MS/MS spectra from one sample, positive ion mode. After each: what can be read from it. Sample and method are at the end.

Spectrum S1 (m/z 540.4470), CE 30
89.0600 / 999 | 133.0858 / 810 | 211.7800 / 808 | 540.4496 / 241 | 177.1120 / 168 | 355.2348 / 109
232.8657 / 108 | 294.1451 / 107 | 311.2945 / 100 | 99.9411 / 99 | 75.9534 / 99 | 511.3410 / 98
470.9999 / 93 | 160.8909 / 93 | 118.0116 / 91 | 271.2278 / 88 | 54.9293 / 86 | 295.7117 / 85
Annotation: Tentatively CCCCCCCCCCCCCCOCCOCCOCCOCCOCCOCCOCCO or a related isomer (C28H58O8, [M+NH4]+). A better scan would help confirm this. RT 1080 s.
Ranked candidates for C28H58O8 [M+NH4]+: CCCCCCCCCCCCCCOCCOCCOCCOCCOCCOCCOCCO, p=53%; other, p=47%
Peak assignments: m/z 271.2278 C16H31O3+; m/z 540.4496 C28H62NO8+ (precursor)

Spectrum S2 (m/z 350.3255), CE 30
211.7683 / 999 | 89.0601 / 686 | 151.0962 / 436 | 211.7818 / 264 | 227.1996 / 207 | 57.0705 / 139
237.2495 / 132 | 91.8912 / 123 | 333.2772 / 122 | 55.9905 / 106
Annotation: Composition C19H44NO4+; not identified further. Some main peaks are unassigned, so the spectrum may be mixed. RT 1080 s.

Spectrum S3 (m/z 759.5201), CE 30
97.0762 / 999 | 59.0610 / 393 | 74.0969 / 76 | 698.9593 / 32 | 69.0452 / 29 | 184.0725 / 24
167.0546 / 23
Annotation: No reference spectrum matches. No formula scored well. Small ions: 97.0762 C5H9N2+, 74.0969 C4H12N+. RT 1081 s.

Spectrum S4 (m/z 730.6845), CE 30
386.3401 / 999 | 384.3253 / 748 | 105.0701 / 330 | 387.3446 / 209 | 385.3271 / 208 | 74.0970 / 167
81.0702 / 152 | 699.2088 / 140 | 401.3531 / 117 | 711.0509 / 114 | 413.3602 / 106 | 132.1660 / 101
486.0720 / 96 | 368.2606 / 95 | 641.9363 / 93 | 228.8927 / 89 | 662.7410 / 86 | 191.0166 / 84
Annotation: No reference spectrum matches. No formula scored well. Small ions: 105.0701 C8H9+, 81.0702 C6H9+. RT 1081 s.

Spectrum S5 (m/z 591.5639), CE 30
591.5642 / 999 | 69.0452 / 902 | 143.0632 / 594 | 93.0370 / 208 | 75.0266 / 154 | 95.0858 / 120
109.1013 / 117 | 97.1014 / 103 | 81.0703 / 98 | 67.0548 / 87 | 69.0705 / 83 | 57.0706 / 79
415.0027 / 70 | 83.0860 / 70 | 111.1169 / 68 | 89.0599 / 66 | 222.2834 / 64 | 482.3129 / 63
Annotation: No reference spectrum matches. No formula scored well. Small ions: 111.1169 C8H15+, 109.1013 C8H13+, 97.1014 C7H13+, 95.0858 C7H11+, 89.0599 C4H9O2+, 83.0860 C6H11+, 81.0703 C6H9+, 69.0452 C3H5N2+. RT 1081 s.

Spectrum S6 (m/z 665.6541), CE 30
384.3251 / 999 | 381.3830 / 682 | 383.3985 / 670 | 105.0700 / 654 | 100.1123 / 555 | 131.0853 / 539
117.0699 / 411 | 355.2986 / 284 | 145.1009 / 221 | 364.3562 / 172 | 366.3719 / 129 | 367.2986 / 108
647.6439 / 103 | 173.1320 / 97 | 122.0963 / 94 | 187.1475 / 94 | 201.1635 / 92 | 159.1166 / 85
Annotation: Likely formula C42H84N2O3 ([M+H]+, ion C42H85N2O3+). RT 1081 s.

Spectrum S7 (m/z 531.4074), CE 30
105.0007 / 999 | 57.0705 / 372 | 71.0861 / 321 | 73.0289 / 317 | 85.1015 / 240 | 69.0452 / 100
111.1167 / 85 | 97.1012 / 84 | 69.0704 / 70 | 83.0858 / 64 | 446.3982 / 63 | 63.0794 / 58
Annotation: Likely CCCCCCCCCCCCOC(=O)CCSCCC(=O)OCCCCCCC(O)CCCCC or a close isomer (C30H58O5S, [M+H]+). RT 1082 s.
Ranked candidates for C30H58O5S [M+H]+: Didodecyl 3,3'-sulphinylbispropionate, CCCCCCCCCCCCOC(=O)CC[S+]([O-])CCC(=O)OCCCCCCCCCCCC, p=30%; CCCCCCCCCCCCOC(=O)CCSCCC(=O)OCCCCCCC(O)CCCCC, p=5%; CCCCCCCCCCCCOC(=O)CCSCC(O)C(=O)OCCCCCCCCCCCC, p=4%; CC(C)CCCCCCCCCOC(=O)CC[S+]([O-])CCC(=O)OCCCCCCCCCC(C)C (in silico), p=3%; CCCCCCCCCCCCOC(=O)CCSCCC(=O)OCCCCCCCCCCCCO (in silico), p=3%; other, p=55%
Peak assignments: m/z 57.0705 C4H9+; m/z 69.0704 C5H9+; m/z 71.0861 C5H11+; m/z 73.0289 C3H5O2+; m/z 83.0858 C6H11+; m/z 85.1015 C6H13+; m/z 97.1012 C7H13+; m/z 105.0007 C3H5O2S+; m/z 111.1167 C8H15+

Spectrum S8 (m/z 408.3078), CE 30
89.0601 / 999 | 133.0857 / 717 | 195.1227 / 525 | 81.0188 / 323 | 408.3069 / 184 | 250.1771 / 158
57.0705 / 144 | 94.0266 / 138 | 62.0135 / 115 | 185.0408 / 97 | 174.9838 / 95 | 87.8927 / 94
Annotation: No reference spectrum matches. No formula scored well. Small ions: 133.0857 C6H13O3+, 89.0601 C4H9O2+. Commonly read as 133.0857 (polyethylene glycol unit), 89.0601 (polyethylene glycol unit), though other structures fit. RT 1083 s.

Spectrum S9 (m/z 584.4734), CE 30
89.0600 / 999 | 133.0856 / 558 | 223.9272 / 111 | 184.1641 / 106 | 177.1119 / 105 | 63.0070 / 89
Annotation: Tentatively CCCCCCCCCCCCCCOCCOCCOCCOCCOCCOCCOCCOCCO or a related isomer (C30H62O9, [M+NH4]+). RT 1083 s.
Ranked candidates for C30H62O9 [M+NH4]+: CCCCCCCCCCCCCCOCCOCCOCCOCCOCCOCCOCCOCCO, p=35%; other, p=65%
Peak assignments: m/z 63.0070 CH3O3+; m/z 89.0600 C4H9O2+; m/z 133.0856 C6H13O3+; m/z 177.1119 C8H17O4+

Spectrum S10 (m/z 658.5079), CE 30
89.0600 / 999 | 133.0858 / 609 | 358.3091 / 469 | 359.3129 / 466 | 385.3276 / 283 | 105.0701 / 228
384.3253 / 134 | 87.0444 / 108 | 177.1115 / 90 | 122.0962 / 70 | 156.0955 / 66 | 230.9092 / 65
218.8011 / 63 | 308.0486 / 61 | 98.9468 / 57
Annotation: Best ion formula, uncertain: C33H72NO11+. A better scan would help confirm this. The spectrum may be mixed. RT 1083 s.
Ranked candidates for C33H68O11 [M+NH4]+: C13-Alcohol-10-ethoxylate, CCCCCCCCCCCCCOCCOCCOCCOCCOCCOCCOCCOCCOCCOCCO, p=24%; other, p=76%
Peak assignments: m/z 87.0444 C4H7O2+; m/z 89.0600 C4H9O2+; m/z 105.0701 C8H9+; m/z 133.0858 C6H13O3+; m/z 177.1115 C8H17O4+

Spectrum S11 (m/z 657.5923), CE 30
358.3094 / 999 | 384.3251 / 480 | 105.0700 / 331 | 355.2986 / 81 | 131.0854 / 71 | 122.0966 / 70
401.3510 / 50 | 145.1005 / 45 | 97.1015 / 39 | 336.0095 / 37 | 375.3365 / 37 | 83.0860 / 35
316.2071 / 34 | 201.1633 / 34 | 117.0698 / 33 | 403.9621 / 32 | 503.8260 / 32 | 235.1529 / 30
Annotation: Best ion formula, uncertain: C42H77N2O3+. RT 1084 s.

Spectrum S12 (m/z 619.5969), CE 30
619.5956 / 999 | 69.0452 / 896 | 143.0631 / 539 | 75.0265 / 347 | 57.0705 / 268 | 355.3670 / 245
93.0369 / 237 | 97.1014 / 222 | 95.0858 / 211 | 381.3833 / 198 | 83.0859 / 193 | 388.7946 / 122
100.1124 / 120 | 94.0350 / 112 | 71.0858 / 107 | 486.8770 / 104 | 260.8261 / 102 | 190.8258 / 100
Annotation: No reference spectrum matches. No formula scored well. Small ions: 100.1124 C6H14N+, 97.1014 C7H13+, 95.0858 C7H11+, 83.0859 C6H11+, 71.0858 C5H11+, 69.0452 C3H5N2+. RT 1084 s.

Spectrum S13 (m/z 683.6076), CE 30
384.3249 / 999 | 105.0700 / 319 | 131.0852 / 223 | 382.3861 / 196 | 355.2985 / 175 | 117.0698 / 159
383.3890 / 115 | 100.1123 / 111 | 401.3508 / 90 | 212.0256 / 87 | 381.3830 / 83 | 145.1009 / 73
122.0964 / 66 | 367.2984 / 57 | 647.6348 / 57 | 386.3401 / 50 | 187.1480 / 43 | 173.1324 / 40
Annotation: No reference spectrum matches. No formula scored well. Small ions: 145.1009 C11H13+, 131.0852 C10H11+, 122.0964 C8H12N+, 117.0698 C9H9+, 105.0700 C8H9+, 100.1123 C6H14N+. RT 1084 s.

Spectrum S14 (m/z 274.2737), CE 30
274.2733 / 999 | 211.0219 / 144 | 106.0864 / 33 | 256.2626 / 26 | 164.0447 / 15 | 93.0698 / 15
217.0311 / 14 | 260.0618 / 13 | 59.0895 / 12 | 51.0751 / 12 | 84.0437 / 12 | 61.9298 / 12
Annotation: Best ion formula, uncertain: C16H36NO2+. RT 1085 s.

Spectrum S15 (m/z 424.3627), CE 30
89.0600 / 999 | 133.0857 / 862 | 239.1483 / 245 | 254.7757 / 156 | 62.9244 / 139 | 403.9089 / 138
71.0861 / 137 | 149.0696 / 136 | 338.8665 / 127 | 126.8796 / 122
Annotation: Likely Laureth-5, CCCCCCCCCCCCOCCOCCOCCOCCOCCO or a close isomer (C22H46O6, [M+NH4]+). Class: Organooxygen compounds. RT 1085 s.
Ranked candidates for C22H46O6 [M+NH4]+: Laureth-5, CCCCCCCCCCCCOCCOCCOCCOCCOCCO, p=33%; CCCCCCCCCCC(C)OCCOCCOCCOCCOCCO, p=6%; other, p=61%
Peak assignments: m/z 71.0861 C5H11+; m/z 239.1483 C10H23O6+

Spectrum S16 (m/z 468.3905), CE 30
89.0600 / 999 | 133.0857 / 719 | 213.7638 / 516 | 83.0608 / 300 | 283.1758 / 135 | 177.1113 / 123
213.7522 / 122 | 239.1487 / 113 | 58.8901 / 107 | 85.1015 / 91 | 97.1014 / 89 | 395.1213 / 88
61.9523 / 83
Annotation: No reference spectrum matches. No formula scored well. Small ions: 133.0857 C6H13O3+, 97.1014 C7H13+, 89.0600 C4H9O2+, 85.1015 C6H13+, 83.0608 C4H7N2+. Commonly read as 133.0857 (polyethylene glycol unit), 89.0600 (polyethylene glycol unit), though other structures fit. RT 1085 s.

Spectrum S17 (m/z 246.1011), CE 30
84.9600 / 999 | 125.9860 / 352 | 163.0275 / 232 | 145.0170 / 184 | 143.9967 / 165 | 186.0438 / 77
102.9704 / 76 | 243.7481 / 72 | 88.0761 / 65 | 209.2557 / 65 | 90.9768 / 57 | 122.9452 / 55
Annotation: Reads as calcium adduct ion (CaC9H20NO4+). RT 1086 s.

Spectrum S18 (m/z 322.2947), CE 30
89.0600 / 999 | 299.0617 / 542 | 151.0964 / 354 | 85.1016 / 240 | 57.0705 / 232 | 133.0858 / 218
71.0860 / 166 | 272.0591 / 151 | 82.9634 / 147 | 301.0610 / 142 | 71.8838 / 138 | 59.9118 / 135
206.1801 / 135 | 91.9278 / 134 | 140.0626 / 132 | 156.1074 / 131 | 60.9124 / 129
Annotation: Likely formula C17H36O4 ([M+NH4]+, ion C17H40NO4+). A better scan would help confirm this. RT 1086 s.
Ranked candidates for C17H36O4 [M+NH4]+: 2-[2-(2-undecoxyethoxy)ethoxy]ethanol, CCCCCCCCCCCOCCOCCOCCO, p=30%; other, p=70%
Peak assignments: m/z 57.0705 C4H9+; m/z 71.0860 C5H11+; m/z 85.1016 C6H13+; m/z 151.0964 C6H15O4+

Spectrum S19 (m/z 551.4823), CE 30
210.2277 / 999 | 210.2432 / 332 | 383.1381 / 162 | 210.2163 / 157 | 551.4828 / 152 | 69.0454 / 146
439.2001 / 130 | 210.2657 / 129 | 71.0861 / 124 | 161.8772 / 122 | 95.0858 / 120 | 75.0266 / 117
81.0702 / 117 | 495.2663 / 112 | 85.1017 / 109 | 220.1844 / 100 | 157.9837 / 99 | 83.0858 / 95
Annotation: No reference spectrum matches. No formula scored well. Small ions: 95.0858 C7H11+, 85.1017 C6H13+, 83.0858 C6H11+, 81.0702 C6H9+, 71.0861 C5H11+. RT 1087 s.

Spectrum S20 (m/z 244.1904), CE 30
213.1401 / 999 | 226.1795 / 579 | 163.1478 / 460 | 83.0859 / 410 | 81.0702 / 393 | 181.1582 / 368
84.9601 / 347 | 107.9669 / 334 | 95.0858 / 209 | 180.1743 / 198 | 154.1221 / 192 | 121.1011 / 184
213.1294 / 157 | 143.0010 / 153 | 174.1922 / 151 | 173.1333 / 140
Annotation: Composition C13H26NO3+; not identified further. RT 1087 s.
Peak assignments: m/z 81.0702 C6H9+; m/z 83.0859 C6H11+; m/z 95.0858 C7H11+; m/z 121.1011 C9H13+; m/z 154.1221 C9H16NO+ (C4H10O2 lost); m/z 163.1478 C12H19+ (CH7NO3 lost); m/z 173.1333 C13H17+ (H9NO3 lost); m/z 180.1743 C12H22N+ (CH2O2 + H2O lost); m/z 181.1582 C12H21O+ (CH5NO2 lost); m/z 226.1795 C13H24NO2+ (H2O lost)

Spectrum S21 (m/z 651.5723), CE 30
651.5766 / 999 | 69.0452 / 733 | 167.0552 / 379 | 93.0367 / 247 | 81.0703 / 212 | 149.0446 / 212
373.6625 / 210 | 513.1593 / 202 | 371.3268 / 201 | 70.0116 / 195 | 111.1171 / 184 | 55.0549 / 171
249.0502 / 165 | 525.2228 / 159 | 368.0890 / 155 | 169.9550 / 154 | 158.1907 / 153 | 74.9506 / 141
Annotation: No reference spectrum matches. No formula scored well. Small ions: 158.1907 C10H24N+, 149.0446 C5H9O5+, 111.1171 C8H15+, 81.0703 C6H9+, 69.0452 C3H5N2+. RT 1087 s.

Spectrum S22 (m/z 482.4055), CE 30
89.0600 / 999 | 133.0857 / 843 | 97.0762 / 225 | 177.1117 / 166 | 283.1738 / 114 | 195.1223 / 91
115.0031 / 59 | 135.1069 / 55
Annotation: Likely formula C25H52O7 ([M+NH4]+, ion C25H56NO7+). RT 1087 s.
Ranked candidates for C25H52O7 [M+NH4]+: CCCCCCCCCCCCCOCCOCCOCCOCCOCCOCCO, p=27%; CCCCCCCCCCCC(C)OCCOCCOCCOCCOCCOCCO (in silico), p=8%; other, p=65%
Peak assignments: m/z 115.0031 C4H3O4+; m/z 195.1223 C8H19O5+

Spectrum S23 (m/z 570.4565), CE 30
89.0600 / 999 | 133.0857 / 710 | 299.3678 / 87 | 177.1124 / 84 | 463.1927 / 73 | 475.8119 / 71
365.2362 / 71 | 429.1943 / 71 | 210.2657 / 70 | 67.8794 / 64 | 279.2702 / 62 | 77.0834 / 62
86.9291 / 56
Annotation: Best ion formula, uncertain: C29H64NO9+. This spectrum alone may not be enough to confirm it. RT 1088 s.
Peak assignments: m/z 89.0600 C4H9O2+; m/z 133.0857 C6H13O3+; m/z 177.1124 C8H17O4+

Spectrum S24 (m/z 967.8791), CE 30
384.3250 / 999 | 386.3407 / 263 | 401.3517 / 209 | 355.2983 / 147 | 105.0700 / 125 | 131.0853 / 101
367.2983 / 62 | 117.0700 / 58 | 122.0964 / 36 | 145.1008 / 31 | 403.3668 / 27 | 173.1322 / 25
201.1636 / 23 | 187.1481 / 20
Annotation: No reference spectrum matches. No formula scored well. Small ions: 131.0853 C10H11+, 117.0700 C9H9+, 105.0700 C8H9+. RT 1089 s.

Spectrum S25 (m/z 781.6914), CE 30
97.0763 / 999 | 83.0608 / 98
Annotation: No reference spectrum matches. No formula scored well. Small ions: 97.0763 C5H9N2+, 83.0608 C4H7N2+. RT 1089 s.

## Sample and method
Acquired on: Thermo Q Exactive HF-X Orbitrap
Run details: run type: pooled QC; method: reversed phase C30, polarity switching; chromatography: Reversed phase; Thermo Accucore C30 (150 x 2.1 mm, 2.6 µm); material: Blood (plasma); sample source: Plasma VLDL Fraction; sec fraction: QC Pool
Data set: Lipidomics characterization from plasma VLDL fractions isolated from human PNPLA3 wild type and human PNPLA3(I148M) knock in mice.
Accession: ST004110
